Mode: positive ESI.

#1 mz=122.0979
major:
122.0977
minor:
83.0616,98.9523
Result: Best ion formula, uncertain: C8H12N+. RT = 10.2 min

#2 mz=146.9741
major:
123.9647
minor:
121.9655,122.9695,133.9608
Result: Reads as inorganic or metal-containing ion. (p = 0.80). RT = 10.1 min

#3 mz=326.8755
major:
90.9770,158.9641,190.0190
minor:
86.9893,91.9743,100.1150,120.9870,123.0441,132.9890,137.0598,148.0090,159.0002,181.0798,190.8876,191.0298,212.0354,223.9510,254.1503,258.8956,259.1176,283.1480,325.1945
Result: Probably not a sample metabolite as such: salt cluster ion, C2H4O4Cl2F3Na3K+. A better scan would help confirm this. (p = 0.95). RT = 10.1 min

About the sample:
Mass spectrometer: impact
Run details: method: C18 reverse phase, ESI positive, Maxis Impact HD; run type: blank
Study: Malawi Legume Study
Repository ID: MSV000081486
